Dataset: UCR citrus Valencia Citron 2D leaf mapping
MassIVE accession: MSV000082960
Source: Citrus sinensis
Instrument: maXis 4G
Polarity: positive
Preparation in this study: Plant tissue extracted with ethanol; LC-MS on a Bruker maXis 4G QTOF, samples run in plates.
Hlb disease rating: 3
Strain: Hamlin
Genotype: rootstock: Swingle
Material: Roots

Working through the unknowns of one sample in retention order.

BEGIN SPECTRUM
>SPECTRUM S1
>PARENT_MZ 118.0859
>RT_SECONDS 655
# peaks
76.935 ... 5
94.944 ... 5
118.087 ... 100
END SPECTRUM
Likely inorganic or metal-containing ion. A better scan would help confirm this.

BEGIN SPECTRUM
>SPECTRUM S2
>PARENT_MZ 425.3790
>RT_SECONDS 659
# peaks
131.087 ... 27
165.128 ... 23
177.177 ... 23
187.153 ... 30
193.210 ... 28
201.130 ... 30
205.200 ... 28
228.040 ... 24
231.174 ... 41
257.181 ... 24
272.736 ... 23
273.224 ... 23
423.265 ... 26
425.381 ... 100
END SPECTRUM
Best ion formula, uncertain: C30H49O+. Some main peaks are unassigned, so the spectrum may be mixed.

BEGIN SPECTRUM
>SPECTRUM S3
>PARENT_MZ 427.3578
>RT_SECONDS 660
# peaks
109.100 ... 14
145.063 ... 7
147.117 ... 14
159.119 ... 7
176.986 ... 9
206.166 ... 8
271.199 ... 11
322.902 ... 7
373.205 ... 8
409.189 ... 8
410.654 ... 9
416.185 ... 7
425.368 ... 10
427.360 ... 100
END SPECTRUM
Best ion formula, uncertain: C29H47O2+. A better scan would help confirm this.

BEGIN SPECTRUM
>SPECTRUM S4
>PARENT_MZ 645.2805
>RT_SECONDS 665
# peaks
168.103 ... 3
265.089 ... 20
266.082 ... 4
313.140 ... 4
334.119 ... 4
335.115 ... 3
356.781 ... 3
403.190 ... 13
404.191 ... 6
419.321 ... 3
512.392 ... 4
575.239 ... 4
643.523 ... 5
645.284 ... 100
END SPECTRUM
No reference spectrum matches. Ranked ion formulas (unconfirmed): C34H42N2NaO9+ (69% of fragment height).

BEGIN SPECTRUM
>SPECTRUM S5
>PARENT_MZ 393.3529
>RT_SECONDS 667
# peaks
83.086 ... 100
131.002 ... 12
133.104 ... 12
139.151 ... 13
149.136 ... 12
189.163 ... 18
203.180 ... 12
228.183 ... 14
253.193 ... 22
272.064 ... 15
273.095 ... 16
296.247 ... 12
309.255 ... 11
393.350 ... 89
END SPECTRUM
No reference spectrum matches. No formula scored well. Low-mass fragments fit 83.086 C6H11+.

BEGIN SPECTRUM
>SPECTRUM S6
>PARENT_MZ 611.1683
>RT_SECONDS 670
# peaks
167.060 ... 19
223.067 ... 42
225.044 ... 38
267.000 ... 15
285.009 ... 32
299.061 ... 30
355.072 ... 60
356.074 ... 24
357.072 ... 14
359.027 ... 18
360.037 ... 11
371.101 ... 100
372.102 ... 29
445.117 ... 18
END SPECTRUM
Likely siloxane background ion.

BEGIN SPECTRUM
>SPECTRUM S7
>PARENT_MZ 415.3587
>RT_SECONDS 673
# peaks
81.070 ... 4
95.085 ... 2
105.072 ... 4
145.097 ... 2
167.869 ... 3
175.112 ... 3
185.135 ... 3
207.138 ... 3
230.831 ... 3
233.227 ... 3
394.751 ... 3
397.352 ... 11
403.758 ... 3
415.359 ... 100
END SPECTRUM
Best ion formula, uncertain: C28H47O2+.

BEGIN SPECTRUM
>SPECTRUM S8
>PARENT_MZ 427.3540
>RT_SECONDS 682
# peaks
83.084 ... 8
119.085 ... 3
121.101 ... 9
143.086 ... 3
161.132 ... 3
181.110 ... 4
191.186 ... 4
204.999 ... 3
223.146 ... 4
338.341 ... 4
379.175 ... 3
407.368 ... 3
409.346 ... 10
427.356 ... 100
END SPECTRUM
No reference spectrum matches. No formula scored well. Low-mass fragments fit 161.132 C12H17+, 143.086 C11H11+.
